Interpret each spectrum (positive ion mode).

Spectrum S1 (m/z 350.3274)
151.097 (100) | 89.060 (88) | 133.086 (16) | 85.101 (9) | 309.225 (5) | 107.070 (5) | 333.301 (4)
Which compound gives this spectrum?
Low-mass fragments fit 151.097 C6H15O4+, 133.086 C6H13O3+, 89.060 C4H9O2+, 85.101 C6H13+. Commonly read as 133.086 (polyethylene glycol unit), 89.060 (polyethylene glycol unit), though other structures fit. Eluted at 11.0 min.

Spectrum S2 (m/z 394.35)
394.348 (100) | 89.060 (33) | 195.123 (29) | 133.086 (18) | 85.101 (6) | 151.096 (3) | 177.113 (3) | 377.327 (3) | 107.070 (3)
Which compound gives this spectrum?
Low-mass fragments fit 133.086 C6H13O3+, 107.070 C4H11O3+, 89.060 C4H9O2+, 85.101 C6H13+. Commonly read as 133.086 (polyethylene glycol unit), 89.060 (polyethylene glycol unit), though other structures fit. Eluted at 11.1 min.

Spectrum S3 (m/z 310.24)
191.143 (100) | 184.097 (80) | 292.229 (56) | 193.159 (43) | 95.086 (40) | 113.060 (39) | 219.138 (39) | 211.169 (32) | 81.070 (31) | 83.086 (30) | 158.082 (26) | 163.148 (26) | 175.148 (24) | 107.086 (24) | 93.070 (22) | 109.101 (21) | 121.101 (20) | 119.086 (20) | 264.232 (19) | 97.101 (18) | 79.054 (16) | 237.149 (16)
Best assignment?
Low-mass fragments fit 158.082 C7H12NO3+, 109.101 C8H13+, 107.086 C8H11+, 97.101 C7H13+, 95.086 C7H11+, 93.070 C7H9+, 83.086 C6H11+, 81.070 C6H9+, 79.054 C6H7+. Eluted at 11.1 min.

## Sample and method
Source given for the study: environmental samples
Mass spectrometer: Q Exactive
Preparation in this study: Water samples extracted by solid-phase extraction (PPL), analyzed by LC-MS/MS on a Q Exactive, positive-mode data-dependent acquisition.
Extract: solid-phase extraction (PPL)
Setting: coral reef, Moorea
Material: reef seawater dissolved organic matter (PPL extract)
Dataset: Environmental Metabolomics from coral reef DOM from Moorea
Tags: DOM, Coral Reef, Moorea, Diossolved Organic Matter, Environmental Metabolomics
